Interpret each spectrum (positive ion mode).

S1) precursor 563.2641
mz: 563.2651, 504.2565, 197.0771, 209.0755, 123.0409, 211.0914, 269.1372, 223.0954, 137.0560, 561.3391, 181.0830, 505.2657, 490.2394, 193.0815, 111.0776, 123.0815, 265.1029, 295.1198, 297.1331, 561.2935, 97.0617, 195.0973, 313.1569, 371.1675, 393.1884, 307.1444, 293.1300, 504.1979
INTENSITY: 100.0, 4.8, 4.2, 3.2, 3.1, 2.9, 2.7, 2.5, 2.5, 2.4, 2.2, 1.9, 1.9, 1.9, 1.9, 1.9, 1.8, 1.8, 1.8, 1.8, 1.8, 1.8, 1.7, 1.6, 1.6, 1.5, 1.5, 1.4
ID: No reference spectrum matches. No formula scored well. Small ions: 123.0815 C8H11O+. Eluted at 7.7 min.

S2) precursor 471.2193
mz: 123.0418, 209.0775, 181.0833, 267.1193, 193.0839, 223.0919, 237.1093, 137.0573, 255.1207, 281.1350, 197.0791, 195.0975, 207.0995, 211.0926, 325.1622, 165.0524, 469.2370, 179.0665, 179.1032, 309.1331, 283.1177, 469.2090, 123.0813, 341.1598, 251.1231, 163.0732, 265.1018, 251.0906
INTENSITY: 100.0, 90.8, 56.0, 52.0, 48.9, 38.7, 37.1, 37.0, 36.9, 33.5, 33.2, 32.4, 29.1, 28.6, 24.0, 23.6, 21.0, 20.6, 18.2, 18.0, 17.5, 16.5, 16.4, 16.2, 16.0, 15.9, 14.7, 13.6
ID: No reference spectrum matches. No formula scored well. Mass differences fit C6H10O4 to 325.1622. Small ions: 123.0813 C8H11O+. Eluted at 8.9 min.

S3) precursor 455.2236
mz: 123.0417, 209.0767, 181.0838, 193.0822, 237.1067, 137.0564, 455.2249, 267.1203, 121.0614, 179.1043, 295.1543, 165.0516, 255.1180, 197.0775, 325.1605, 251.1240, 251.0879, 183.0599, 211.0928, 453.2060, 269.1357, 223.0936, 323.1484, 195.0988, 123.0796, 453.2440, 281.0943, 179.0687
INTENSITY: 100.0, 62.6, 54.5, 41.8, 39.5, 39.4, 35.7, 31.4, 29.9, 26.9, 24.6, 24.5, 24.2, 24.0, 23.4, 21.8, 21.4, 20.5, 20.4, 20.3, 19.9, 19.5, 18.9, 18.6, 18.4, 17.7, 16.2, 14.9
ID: Ion formula probably C21H36NaO9+. This scan alone may not settle the call. Eluted at 9.0 min.
Peak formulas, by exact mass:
  455.2249 C21H36NaO9+ (precursor)
  325.1605 C15H26NaO6+ (loss of C6H10O3)
  323.1484 C15H24NaO6+ (loss of C6H12O3)
  269.1357 C12H22NaO5+ (loss of C9H14O4)
  251.0879 C11H16NaO5+
  123.0796 C8H11O+

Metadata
Organism: Ceratotherium simum simum
MS platform: maXis
Preparation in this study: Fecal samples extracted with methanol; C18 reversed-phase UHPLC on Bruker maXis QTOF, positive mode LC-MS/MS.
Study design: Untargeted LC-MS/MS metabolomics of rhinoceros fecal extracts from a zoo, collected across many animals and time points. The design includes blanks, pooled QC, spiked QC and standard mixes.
Material: feces
Method: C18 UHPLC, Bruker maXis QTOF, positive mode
Extract: methanol
Data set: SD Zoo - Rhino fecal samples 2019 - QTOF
